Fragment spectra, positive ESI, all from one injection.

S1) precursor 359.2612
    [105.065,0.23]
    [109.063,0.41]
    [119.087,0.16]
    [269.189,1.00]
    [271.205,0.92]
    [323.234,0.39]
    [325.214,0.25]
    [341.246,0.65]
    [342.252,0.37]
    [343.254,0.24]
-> Losses from the precursor: H2O to 341.246. Candidate ion formulas, none certain: C23H35O3+ (score 0.24, explains 67%). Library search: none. RT 1276 s.

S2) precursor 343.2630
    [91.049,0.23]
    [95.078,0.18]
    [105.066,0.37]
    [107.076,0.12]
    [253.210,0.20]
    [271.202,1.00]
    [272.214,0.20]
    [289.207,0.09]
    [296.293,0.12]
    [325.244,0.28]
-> Formula: undetermined. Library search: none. RT 1278 s.

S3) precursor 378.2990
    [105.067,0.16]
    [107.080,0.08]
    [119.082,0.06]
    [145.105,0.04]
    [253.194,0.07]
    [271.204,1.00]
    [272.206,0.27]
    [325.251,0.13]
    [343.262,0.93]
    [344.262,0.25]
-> The ion is C23H40NO3+. Much of the strong signal is not assigned to this ion. RT 1279 s.

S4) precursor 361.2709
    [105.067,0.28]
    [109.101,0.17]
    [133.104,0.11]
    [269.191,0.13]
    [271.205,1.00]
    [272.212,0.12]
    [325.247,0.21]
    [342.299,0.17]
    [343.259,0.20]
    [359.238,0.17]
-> Losses from the precursor: H2O to 343.259, 2 H2O to 325.247. Small ions: 109.101 C8H13+. Formula: undetermined. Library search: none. RT 1281 s.

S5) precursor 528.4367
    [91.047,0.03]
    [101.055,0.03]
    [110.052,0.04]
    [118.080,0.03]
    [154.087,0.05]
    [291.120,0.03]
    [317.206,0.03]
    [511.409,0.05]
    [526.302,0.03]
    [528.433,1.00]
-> Losses from the precursor: NH3 to 511.409. Small ions: 154.087 C8H12NO2+. Formula: undetermined. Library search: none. RT 1287 s.

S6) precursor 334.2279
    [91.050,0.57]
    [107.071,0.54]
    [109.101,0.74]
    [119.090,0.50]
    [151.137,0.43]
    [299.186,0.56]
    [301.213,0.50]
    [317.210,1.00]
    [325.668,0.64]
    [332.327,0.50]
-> Formula: undetermined. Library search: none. RT 1288 s.

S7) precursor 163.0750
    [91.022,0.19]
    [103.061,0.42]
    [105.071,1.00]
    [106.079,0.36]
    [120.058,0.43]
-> Ion C10H11O2+, likely [M+H]+ of C10H10O2; structure open. RT 1295 s.
Candidates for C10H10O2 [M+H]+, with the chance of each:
  5-methyl-2,3-dihydro-1-benzofuran-7-carbaldehyde, Cc1cc(C=O)c2c(c1)CCO2 28%
  Safrole, C=CCc1ccc2c(c1)OCO2 6%
  Isosafrole, CC=Cc1ccc2c(c1)OCO2 4%
  other 62%
Fragment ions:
  105.071: C8H9+

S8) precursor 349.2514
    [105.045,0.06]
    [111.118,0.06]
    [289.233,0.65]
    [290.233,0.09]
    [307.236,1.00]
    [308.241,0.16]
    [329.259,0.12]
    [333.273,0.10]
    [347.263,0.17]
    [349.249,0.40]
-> Losses from the precursor: C2H2O to 307.236. Small ions: 111.118 C8H15+. Candidate ion formulas, none certain: C18H38O4P+ (score 0.12, explains 47%). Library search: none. RT 1297 s.

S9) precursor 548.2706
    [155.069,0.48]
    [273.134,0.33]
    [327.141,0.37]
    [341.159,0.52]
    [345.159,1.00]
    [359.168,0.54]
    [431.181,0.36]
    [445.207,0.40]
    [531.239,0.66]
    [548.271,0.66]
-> Losses from the precursor: NH3 to 531.239. Candidate ion formulas, none certain: C25H42NO12+ (score 0.26, explains 92%). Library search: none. RT 1305 s.

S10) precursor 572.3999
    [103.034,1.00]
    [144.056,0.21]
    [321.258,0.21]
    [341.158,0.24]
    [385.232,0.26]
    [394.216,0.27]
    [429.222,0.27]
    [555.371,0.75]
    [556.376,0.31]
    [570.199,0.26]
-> Losses from the precursor: NH3 to 555.371. Formula: undetermined. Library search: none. RT 1305 s.

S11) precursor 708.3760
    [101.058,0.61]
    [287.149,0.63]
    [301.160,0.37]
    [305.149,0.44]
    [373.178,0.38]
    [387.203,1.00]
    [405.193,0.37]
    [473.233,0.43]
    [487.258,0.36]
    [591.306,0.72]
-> Candidate ion formulas, none certain: C40H54NO10+ (score 0.19, explains 95%). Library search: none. RT 1312 s.

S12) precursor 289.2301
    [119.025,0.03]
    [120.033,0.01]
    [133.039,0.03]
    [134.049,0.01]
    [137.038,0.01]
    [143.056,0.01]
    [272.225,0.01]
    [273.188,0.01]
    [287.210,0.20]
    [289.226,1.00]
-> Candidate ion formulas, none certain: C18H29N2O+ (score 0.12, explains 64%). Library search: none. RT 1331 s.

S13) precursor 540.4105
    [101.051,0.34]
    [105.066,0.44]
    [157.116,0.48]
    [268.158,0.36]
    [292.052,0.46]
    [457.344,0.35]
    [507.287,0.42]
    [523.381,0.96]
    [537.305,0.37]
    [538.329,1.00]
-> Losses from the precursor: NH3 to 523.381. Formula: undetermined. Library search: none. RT 1344 s.

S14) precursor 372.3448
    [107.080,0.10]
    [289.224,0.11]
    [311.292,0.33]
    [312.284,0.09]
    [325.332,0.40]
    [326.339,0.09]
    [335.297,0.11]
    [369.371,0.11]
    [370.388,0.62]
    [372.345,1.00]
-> Losses from the precursor: CH2O2 to 326.339. Small ions: 107.080 C3H11N2O2+. Formula: undetermined. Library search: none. RT 1354 s.

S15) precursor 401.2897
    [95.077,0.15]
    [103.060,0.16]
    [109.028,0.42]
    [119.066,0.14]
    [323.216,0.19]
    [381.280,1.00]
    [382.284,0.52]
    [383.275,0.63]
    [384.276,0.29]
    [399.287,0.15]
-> Losses from the precursor: H2O to 383.275, HF to 381.280. Formula: undetermined. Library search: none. RT 1362 s.

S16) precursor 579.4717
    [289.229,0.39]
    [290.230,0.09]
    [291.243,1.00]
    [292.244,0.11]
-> Candidate ion formulas, none certain: C34H63N2O5+ (score 0.24, explains 83%). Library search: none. RT 1363 s.

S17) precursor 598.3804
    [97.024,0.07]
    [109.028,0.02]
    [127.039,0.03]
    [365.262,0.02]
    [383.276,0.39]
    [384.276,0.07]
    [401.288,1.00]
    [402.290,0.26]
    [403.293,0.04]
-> Tentatively alpha,alpha'-Trehalose 6-palmitate, CCCCCCCCCCCCCCCC(=O)OCC1OC(OC2OC(CO)C(O)C(O)C2O)C(O)C(O)C1O or a related isomer (C28H52O12, [M+NH4]+). RT 1364 s.
Fragment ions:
  401.288: C22H41O6+

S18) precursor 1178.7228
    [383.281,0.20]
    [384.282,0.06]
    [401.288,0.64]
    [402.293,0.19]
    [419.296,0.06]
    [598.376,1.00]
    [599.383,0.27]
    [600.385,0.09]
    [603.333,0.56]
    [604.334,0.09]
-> The ion is C56H108NO24+. Another ion of the same compound would help confirm this. Much of the strong signal is not assigned to this ion. RT 1365 s.

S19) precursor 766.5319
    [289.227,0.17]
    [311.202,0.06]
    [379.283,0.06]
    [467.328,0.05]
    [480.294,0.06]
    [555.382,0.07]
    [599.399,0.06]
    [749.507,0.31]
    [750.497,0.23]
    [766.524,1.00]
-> Losses from the precursor: NH3 to 749.507. Formula: undetermined. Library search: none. RT 1373 s.

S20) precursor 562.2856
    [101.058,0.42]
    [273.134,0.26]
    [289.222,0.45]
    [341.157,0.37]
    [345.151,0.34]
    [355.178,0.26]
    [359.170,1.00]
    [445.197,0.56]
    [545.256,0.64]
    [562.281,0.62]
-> Losses from the precursor: NH3 to 545.256. Candidate ion formulas, none certain: C26H44NO12+ (score 0.48, explains 90%). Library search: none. RT 1382 s.

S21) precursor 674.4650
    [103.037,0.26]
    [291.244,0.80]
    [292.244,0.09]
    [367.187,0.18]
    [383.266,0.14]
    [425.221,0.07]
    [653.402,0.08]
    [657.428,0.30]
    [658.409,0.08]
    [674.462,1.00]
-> Small ions: 103.037 C4H7O3+. Formula: undetermined. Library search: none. RT 1400 s.

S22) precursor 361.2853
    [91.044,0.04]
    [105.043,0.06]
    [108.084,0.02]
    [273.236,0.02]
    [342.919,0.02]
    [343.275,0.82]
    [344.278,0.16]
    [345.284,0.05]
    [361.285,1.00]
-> Losses from the precursor: H2O to 343.275. Candidate ion formulas, none certain: C22H37N2O2+ (score 0.86, explains 47%); C20H42O3P+ (score 0.11, explains 33%). If right, neutral C22H36N2O2, [M+H]+. Assuming C22H37N2O2+: assigned ions: 343.275 C22H35N2O+, 105.043 C6H5N2+. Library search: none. RT 1404 s.

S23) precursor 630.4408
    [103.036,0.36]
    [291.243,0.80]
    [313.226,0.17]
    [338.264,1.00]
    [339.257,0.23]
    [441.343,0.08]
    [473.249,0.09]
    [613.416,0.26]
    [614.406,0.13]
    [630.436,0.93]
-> Candidate ion formulas, none certain: C36H60N3O6+ (score 0.09, explains 100%). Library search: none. RT 1404 s.

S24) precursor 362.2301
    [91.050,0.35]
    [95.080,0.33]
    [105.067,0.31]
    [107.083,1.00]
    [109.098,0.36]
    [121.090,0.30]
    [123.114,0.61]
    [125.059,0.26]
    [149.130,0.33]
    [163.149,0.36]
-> Small ions: 163.149 C12H19+. Candidate ion formulas, none certain: C19H33NNaO4+ (score 0.08, explains 82%). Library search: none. RT 1415 s.

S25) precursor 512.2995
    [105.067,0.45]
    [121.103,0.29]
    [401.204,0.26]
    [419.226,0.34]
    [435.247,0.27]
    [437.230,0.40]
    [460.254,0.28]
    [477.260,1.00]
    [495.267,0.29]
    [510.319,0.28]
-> Losses from the precursor: NH3 to 495.267, H2O + NH3 to 477.260. Formula: undetermined. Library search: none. RT 1432 s.

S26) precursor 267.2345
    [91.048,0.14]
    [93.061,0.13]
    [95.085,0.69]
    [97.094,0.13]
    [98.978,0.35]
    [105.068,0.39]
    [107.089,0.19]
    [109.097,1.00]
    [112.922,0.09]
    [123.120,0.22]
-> Ion C17H31O2+, likely [M+H]+ of C17H30O2; structure open. Much of the strong signal is not assigned to this ion. RT 1440 s.

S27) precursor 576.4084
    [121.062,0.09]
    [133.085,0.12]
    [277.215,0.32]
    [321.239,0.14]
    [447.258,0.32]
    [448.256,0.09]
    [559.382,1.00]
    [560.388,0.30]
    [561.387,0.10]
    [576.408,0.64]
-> [M+NH4]+ of C30H54O9; best candidate, uncertain: Anapoe-X-114, CC(C)(C)CC(C)(C)c1ccc(OCCOCCOCCOCCOCCOCCOCCOCCO)cc1. RT 1456 s.
Candidates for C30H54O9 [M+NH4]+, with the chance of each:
  Anapoe-X-114, CC(C)(C)CC(C)(C)c1ccc(OCCOCCOCCOCCOCCOCCOCCOCCO)cc1 61%
  other 39%
Fragment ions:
  133.085: C6H13O3+
  277.215: C18H29O2+
  447.258: C22H39O9+
  448.256: C21H38NO9+
  559.382: C30H55O9+
  576.408: precursor

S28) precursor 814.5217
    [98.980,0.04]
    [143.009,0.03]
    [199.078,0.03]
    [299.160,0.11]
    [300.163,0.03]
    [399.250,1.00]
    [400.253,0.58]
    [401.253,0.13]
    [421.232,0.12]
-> [2M+NH4]+ of C18H39O7P; best candidate, uncertain: Tri(butoxyethyl)phosphate, CCCCOCCOP(=O)(OCCOCCCC)OCCOCCCC. Another ion of the same compound would help confirm this. RT 1457 s.

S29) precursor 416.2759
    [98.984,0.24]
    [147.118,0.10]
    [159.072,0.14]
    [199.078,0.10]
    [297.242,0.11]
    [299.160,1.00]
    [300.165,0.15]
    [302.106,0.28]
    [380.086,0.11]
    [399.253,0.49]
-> [M+NH4]+ of C18H39O7P; best candidate, uncertain: Tri(butoxyethyl)phosphate, CCCCOCCOP(=O)(OCCOCCCC)OCCOCCCC. RT 1457 s.
Candidates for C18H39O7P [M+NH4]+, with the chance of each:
  Tri(butoxyethyl)phosphate, CCCCOCCOP(=O)(OCCOCCCC)OCCOCCCC 61%
  other 39%
Fragment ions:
  98.984: H4O4P+
  147.118: C11H15+
  299.160: C12H28O6P+
  399.253: C18H40O7P+

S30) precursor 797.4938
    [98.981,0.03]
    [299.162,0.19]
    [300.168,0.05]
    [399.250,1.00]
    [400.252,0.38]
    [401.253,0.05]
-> [2M+H]+ of C18H39O7P; best candidate, uncertain: Tri(butoxyethyl)phosphate, CCCCOCCOP(=O)(OCCOCCCC)OCCOCCCC. Another ion of the same compound would help confirm this. RT 1458 s.

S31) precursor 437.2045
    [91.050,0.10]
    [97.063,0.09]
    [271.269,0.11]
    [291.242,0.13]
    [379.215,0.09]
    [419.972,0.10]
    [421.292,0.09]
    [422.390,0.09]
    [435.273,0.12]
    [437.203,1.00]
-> Best ion formula, uncertain: C18H39KO7P+. Another ion of the same compound would help confirm this. RT 1460 s.

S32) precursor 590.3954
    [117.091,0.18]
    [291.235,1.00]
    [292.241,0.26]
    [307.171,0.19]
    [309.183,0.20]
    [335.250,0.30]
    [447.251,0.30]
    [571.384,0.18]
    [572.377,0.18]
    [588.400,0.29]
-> Losses from the precursor: H2O to 572.377. Formula: undetermined. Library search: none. RT 1464 s.

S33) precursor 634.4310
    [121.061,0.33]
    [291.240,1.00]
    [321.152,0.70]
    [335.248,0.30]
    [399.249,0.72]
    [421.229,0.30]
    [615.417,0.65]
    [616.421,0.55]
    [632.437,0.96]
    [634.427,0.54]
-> Losses from the precursor: H2O to 616.421. Formula: undetermined. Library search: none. RT 1464 s.

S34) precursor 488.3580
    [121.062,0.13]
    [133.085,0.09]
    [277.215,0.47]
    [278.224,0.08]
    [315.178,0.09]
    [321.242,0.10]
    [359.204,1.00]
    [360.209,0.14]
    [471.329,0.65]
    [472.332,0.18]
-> Likely CC(C)(C)CC(C)(C)c1ccc(OCCOCCOCCOCCOCCOCCO)cc1 (C26H46O7, [M+NH4]+). RT 1465 s.
Candidates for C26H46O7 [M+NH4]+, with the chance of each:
  CC(C)(C)CC(C)(C)c1ccc(OCCOCCOCCOCCOCCOCCO)cc1 72%
  other 28%
Fragment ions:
  315.178: C16H27O6+
  359.204: C18H31O7+
  471.329: C26H47O7+

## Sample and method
Organism or sample type: Bacteria (unidentified marine isolate)
Acquired on: micrOTOF-Q II
Insecticidal activity class: C
Medium: A1 liquid medium
Extract: ethyl acetate
Material: bacterial culture extract
Method: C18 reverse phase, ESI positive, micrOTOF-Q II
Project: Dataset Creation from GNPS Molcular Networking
